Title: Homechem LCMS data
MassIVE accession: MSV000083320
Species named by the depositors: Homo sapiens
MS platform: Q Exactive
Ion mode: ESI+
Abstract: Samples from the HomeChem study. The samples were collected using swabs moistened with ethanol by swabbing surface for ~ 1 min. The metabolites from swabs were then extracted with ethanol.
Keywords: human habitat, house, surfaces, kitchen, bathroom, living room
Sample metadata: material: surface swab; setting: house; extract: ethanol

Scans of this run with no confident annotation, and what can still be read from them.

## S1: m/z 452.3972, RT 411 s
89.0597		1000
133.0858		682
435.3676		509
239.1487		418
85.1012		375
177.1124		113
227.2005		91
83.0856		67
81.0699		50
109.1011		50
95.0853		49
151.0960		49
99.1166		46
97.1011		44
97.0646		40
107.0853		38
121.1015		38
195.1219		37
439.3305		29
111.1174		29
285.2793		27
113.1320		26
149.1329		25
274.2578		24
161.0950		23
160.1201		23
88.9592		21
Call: Tentatively CCCCCCCCCCCCCCOCCOCCOCCOCCOCCO or a related isomer (C24H50O6, [M+NH4]+). Likely class: Organooxygen compounds. (p = 0.53).
Structure candidates for C24H50O6 [M+NH4]+, most likely first: CCCCCCCCCCCCCCOCCOCCOCCOCCOCCO: 53% | something else: 47%
Fragment ions: 81.0699: C6H9+ | 83.0856: C6H11+ | 85.1012: C6H13+ | 95.0853: C7H11+ | 97.1011: C7H13+ | 99.1166: C7H15+ | 109.1011: C8H13+ | 151.0960: C6H15O4+ | 227.2005: C14H27O2+ | 239.1487: C10H23O6+ | 435.3676: C24H51O6+

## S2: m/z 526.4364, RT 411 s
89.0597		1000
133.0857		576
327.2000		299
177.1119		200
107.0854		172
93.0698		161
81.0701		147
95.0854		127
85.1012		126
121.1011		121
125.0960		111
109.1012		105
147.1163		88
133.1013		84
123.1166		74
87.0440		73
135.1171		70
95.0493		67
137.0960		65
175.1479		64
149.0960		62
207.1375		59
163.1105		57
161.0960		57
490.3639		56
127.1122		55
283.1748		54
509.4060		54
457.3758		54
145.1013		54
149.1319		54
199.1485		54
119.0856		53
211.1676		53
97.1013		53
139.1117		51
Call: Fragments with one fitting formula: 149.1319 C11H17+, 149.0960 C10H13O+, 147.1163 C11H15+, 145.1013 C11H13+, 139.1117 C9H15O+, 137.0960 C9H13O+, 135.1171 C10H15+, 127.1122 C8H15O+, 123.1166 C9H15+, 119.0856 C9H11+, 109.1012 C8H13+, 107.0854 C8H11+, 97.1013 C7H13+, 95.0854 C7H11+, 95.0493 C6H7O+, 93.0698 C7H9+, 89.0597 C4H9O2+, 87.0440 C4H7O2+, 85.1012 C6H13+, 81.0701 C6H9+. Commonly read as 89.0597 (polyethylene glycol unit), though other structures fit. Formula: undetermined. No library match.

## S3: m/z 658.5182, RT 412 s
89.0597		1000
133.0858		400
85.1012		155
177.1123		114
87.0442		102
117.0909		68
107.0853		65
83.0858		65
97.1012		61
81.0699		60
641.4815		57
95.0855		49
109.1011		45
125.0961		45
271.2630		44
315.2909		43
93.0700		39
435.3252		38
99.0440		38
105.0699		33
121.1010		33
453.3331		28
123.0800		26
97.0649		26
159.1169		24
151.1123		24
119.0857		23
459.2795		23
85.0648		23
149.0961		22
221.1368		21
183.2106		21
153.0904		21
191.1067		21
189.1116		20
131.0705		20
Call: Fragments with one fitting formula: 117.0909 C6H13O2+, 107.0853 C8H11+, 97.1012 C7H13+, 89.0597 C4H9O2+, 87.0442 C4H7O2+, 85.1012 C6H13+, 83.0858 C6H11+, 81.0699 C6H9+. Commonly read as 89.0597 (polyethylene glycol unit), though other structures fit. Formula: undetermined. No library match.

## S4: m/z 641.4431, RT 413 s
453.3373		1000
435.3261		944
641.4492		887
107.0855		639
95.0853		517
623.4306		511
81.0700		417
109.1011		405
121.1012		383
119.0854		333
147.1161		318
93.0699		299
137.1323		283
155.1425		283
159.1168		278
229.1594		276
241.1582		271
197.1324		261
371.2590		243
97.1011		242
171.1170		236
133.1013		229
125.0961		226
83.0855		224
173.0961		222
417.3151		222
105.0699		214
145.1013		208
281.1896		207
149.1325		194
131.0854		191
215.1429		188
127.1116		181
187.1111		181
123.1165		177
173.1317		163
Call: Losses from the precursor: H2O to 623.4306. Tentative formulas, best first: C39H61O7+ (score 0.61, explains 100%); C38H62N2O4P+ (score 0.15, explains 100%). If right, neutral C39H60O7, [M+H]+. If C39H61O7+: fragment formulas: 623.4306 C39H59O6+, 453.3373 C30H45O3+, 435.3261 C30H43O2+, 417.3151 C30H41O+, 371.2590 C24H35O3+, 281.1896 C20H25O+, 241.1582 C17H21O+, 229.1594 C16H21O+, 215.1429 C15H19O+, 197.1324 C15H17+, 187.1111 C13H15O+, 173.1317 C13H17+, 173.0961 C12H13O+, 171.1170 C13H15+, 159.1168 C12H15+, 155.1425 C10H19O+, 149.1325 C11H17+, 147.1161 C11H15+, 145.1013 C11H13+, 137.1323 C10H17+, 131.0854 C10H11+, 127.1116 C8H15O+, 123.1165 C9H15+, 119.0854 C9H11+, 109.1011 C8H13+, 107.0855 C8H11+, 105.0699 C8H9+, 97.1011 C7H13+, 95.0853 C7H11+, 93.0699 C7H9+, 83.0855 C6H11+, 81.0700 C6H9+. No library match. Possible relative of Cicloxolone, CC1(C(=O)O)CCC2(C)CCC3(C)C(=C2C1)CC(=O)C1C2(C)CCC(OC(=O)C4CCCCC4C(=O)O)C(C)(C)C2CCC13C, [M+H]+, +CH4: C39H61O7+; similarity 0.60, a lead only.

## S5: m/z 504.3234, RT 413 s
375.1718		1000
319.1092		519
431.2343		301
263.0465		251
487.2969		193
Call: Tentatively CC(C)(C)c1cc2c(c(C(C)(C)C)c1)OP(=O)(O)Oc1c(cc(C(C)(C)C)cc1C(C)(C)C)C2 (C29H43O4P, [M+NH4]+). (p = 0.63).
Structure candidates for C29H43O4P [M+NH4]+, most likely first: CC(C)(C)c1cc2c(c(C(C)(C)C)c1)OP(=O)(O)Oc1c(cc(C(C)(C)C)cc1C(C)(C)C)C2: 63% | something else: 37%
Fragment ions: 263.0465: C13H12O4P+ | 319.1092: C17H20O4P+ | 375.1718: C21H28O4P+ | 431.2343: C25H36O4P+ | 487.2969: C29H44O4P+

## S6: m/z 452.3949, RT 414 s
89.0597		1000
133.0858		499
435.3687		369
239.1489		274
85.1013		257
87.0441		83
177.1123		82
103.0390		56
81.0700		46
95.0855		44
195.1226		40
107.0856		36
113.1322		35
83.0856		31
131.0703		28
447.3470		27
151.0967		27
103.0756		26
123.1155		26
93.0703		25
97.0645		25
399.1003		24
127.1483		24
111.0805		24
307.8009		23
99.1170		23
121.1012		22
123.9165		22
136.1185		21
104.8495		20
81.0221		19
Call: [M+NH4]+ of C24H50O6; probably CCCCCCCCCCCCCCOCCOCCOCCOCCOCCO or a near isomer. Likely class: Organooxygen compounds. (p = 0.72).
Structure candidates for C24H50O6 [M+NH4]+, most likely first: CCCCCCCCCCCCCCOCCOCCOCCOCCOCCO: 72% | something else: 28%
Fragment ions: 81.0700: C6H9+ | 85.1013: C6H13+ | 87.0441: C4H7O2+ | 95.0855: C7H11+ | 103.0390: C4H7O3+ | 195.1226: C8H19O5+ | 239.1489: C10H23O6+ | 435.3687: C24H51O6+

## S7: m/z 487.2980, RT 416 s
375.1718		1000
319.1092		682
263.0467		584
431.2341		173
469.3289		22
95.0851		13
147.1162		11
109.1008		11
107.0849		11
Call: Tentatively CC(C)(C)c1cc2c(c(C(C)(C)C)c1)OP(=O)(O)Oc1c(cc(C(C)(C)C)cc1C(C)(C)C)C2 (C29H43O4P, [M+H]+). Likely class: Organic phosphoric acids and derivatives. (p = 0.54).
Structure candidates for C29H43O4P [M+H]+, most likely first: CC(C)(C)c1cc2c(c(C(C)(C)C)c1)OP(=O)(O)Oc1c(cc(C(C)(C)C)cc1C(C)(C)C)C2: 54% | CC(C)(C)c1ccc2c(C(C)(C)C)c1Cc1c(C(C)(C)C)ccc(c1C(C)(C)C)OP(=O)(O)O2: 4% | COP1(=O)Oc2c(cc(C(C)(C)C)cc2C(C)(C)C)-c2cc(C(C)(C)C)cc(C(C)(C)C)c2O1: 4% | CC(C)(C)c1cc2c(c(C(C)(C)C)c1)Cc1c(cc(C(C)(C)C)cc1C(C)(C)C)OP(=O)(O)O2: 4% | something else: 34%
Fragment ions: 263.0467: C13H12O4P+ | 319.1092: C17H20O4P+ | 375.1718: C21H28O4P+ | 431.2341: C25H36O4P+

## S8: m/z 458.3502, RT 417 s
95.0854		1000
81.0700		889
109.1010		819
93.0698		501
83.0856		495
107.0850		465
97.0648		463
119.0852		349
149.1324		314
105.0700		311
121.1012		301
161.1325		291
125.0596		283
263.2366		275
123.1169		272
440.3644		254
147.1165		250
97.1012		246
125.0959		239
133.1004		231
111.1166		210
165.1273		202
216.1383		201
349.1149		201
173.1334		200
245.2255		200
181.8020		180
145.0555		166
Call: Fragments with one fitting formula: 165.1273 C11H17O+, 161.1325 C12H17+, 149.1324 C11H17+, 147.1165 C11H15+, 125.0596 C7H9O2+, 123.1169 C9H15+, 119.0852 C9H11+, 111.1166 C8H15+, 109.1010 C8H13+, 107.0850 C8H11+, 105.0700 C8H9+, 97.1012 C7H13+, 97.0648 C6H9O+, 95.0854 C7H11+, 93.0698 C7H9+, 83.0856 C6H11+, 81.0700 C6H9+. Formula: undetermined. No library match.

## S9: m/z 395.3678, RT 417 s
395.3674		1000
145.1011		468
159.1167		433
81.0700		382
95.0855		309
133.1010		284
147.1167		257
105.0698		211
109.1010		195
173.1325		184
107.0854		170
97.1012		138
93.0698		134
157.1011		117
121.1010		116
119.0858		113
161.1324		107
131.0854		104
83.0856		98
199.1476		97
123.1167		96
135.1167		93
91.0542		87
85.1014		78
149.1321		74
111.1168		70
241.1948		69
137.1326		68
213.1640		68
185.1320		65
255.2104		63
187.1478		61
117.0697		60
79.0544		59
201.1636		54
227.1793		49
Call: Ion C29H47+, likely [M+H-2H2O]+ of C29H50O2; structure open. Likely class: Steroids and steroid derivatives. (p = 0.85).
Fragment ions: 79.0544: C6H7+ | 81.0700: C6H9+ | 83.0856: C6H11+ | 85.1014: C6H13+ | 91.0542: C7H7+ | 93.0698: C7H9+ | 95.0855: C7H11+ | 97.1012: C7H13+ | 105.0698: C8H9+ | 107.0854: C8H11+ | 109.1010: C8H13+ | 111.1168: C8H15+ | 117.0697: C9H9+ | 119.0858: C9H11+ | 123.1167: C9H15+ | 131.0854: C10H11+ | 135.1167: C10H15+ | 137.1326: C10H17+ | 145.1011: C11H13+ | 147.1167: C11H15+ | 149.1321: C11H17+ | 157.1011: C12H13+ | 159.1167: C12H15+ | 161.1324: C12H17+ | 173.1325: C13H17+ | 185.1320: C14H17+ | 187.1478: C14H19+ | 199.1476: C15H19+ | 201.1636: C15H21+ | 213.1640: C16H21+ | 227.1793: C17H23+ | 241.1948: C18H25+ | 255.2104: C19H27+ | 395.3674: precursor

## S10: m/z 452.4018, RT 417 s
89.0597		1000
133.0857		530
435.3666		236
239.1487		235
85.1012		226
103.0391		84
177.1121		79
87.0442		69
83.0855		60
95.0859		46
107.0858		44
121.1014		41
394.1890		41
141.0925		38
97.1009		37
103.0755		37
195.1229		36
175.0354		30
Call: Fragments with one fitting formula: 103.0391 C4H7O3+, 89.0597 C4H9O2+, 87.0442 C4H7O2+, 85.1012 C6H13+, 83.0855 C6H11+. Commonly read as 89.0597 (polyethylene glycol unit), though other structures fit. Formula: undetermined. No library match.

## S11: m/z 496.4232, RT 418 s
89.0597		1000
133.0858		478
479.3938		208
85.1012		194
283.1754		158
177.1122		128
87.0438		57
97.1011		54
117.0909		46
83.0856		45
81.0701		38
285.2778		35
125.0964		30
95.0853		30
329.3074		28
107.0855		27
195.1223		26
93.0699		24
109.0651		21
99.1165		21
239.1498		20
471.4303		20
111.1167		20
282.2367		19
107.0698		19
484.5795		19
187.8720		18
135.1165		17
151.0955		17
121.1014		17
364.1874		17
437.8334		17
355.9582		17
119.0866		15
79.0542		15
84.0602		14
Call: Tentatively 3,6,9,12,15,18-Hexaoxadotriacontan-1-ol, CCCCCCCCCCCCCCOCCOCCOCCOCCOCCOCCO or a related isomer (C26H54O7, [M+NH4]+). (p = 0.59).
Structure candidates for C26H54O7 [M+NH4]+, most likely first: 3,6,9,12,15,18-Hexaoxadotriacontan-1-ol, CCCCCCCCCCCCCCOCCOCCOCCOCCOCCOCCO: 59% | something else: 41%
Fragment ions: 83.0856: C6H11+ | 85.1012: C6H13+ | 87.0438: C4H7O2+ | 97.1011: C7H13+ | 117.0909: C6H13O2+ | 283.1754: C12H27O7+ | 479.3938: C26H55O7+

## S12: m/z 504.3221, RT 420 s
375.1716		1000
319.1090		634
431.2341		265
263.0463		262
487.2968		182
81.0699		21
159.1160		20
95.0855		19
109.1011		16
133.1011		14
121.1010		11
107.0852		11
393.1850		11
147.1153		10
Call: Tentatively CC(C)(C)c1cc2c(c(C(C)(C)C)c1)OP(=O)(O)Oc1c(cc(C(C)(C)C)cc1C(C)(C)C)C2 (C29H43O4P, [M+NH4]+). (p = 0.63).
Structure candidates for C29H43O4P [M+NH4]+, most likely first: CC(C)(C)c1cc2c(c(C(C)(C)C)c1)OP(=O)(O)Oc1c(cc(C(C)(C)C)cc1C(C)(C)C)C2: 63% | something else: 37%
Fragment ions: 263.0463: C13H12O4P+ | 319.1090: C17H20O4P+ | 375.1716: C21H28O4P+ | 431.2341: C25H36O4P+ | 487.2968: C29H44O4P+

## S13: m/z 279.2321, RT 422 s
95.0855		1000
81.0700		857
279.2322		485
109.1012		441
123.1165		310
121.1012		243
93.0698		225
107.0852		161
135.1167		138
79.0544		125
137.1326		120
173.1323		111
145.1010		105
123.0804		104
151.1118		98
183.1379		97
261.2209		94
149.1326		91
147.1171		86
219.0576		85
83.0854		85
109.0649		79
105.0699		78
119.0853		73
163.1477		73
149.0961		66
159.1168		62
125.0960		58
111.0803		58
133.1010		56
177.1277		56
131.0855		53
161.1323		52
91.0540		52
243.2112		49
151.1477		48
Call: Likely the lipid FA 18:3 (C18H30O2, [M+H]+). (p = 0.82).
Fragment ions: 79.0544: C6H7+ | 81.0700: C6H9+ | 83.0854: C6H11+ | 91.0540: C7H7+ | 93.0698: C7H9+ | 95.0855: C7H11+ | 105.0699: C8H9+ | 107.0852: C8H11+ | 109.0649: C7H9O+ | 109.1012: C8H13+ | 111.0803: C7H11O+ | 119.0853: C9H11+ | 123.1165: C9H15+ | 131.0855: C10H11+ | 135.1167: C10H15+ | 137.1326: C10H17+ | 145.1010: C11H13+ | 147.1171: C11H15+ | 149.0961: C10H13O+ | 149.1326: C11H17+ | 151.1118: C10H15O+ | 151.1477: C11H19+ | 161.1323: C12H17+ | 163.1477: C12H19+ | 177.1277: C12H17O+ | 183.1379: C11H19O2+ | 243.2112: C18H27+ | 261.2209: C18H29O+ | 279.2322: precursor

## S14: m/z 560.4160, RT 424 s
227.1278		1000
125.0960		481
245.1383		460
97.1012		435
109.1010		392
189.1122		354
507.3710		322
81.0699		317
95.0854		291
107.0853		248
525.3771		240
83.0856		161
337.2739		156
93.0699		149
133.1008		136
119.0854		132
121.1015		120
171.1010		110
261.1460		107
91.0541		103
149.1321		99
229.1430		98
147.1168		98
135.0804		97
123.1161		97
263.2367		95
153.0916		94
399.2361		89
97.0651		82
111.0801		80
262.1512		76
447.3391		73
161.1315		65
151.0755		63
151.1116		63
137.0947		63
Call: Best ion formula, uncertain: C30H58NO8+.
Fragment ions: 81.0699: C6H9+ | 83.0856: C6H11+ | 91.0541: C7H7+ | 93.0699: C7H9+ | 95.0854: C7H11+ | 97.0651: C6H9O+ | 97.1012: C7H13+ | 107.0853: C8H11+ | 109.1010: C8H13+ | 111.0801: C7H11O+ | 119.0854: C9H11+ | 123.1161: C9H15+ | 147.1168: C11H15+ | 149.1321: C11H17+ | 151.0755: C9H11O2+ | 151.1116: C10H15O+ | 153.0916: C9H13O2+ | 161.1315: C12H17+ | 171.1010: C9H15O3+ | 189.1122: C9H17O4+ | 227.1278: C12H19O4+ | 229.1430: C12H21O4+ | 245.1383: C12H21O5+ | 263.2367: C18H31O+ | 337.2739: C21H37O3+ | 525.3771: C30H53O7+

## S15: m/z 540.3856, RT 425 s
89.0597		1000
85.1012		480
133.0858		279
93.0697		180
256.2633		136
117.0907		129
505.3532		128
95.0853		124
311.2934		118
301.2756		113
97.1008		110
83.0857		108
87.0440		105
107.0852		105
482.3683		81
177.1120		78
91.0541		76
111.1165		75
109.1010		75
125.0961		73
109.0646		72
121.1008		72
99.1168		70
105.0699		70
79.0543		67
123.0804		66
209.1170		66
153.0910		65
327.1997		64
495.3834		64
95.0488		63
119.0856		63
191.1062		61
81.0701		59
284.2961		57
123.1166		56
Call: Fragments with one fitting formula: 123.1166 C9H15+, 119.0856 C9H11+, 117.0907 C6H13O2+, 111.1165 C8H15+, 109.1010 C8H13+, 109.0646 C7H9O+, 107.0852 C8H11+, 105.0699 C8H9+, 99.1168 C7H15+, 97.1008 C7H13+, 95.0853 C7H11+, 95.0488 C6H7O+, 93.0697 C7H9+, 91.0541 C7H7+, 89.0597 C4H9O2+, 87.0440 C4H7O2+, 85.1012 C6H13+, 83.0857 C6H11+, 81.0701 C6H9+, 79.0543 C6H7+. Commonly read as 89.0597 (polyethylene glycol unit), though other structures fit. Formula: undetermined. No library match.
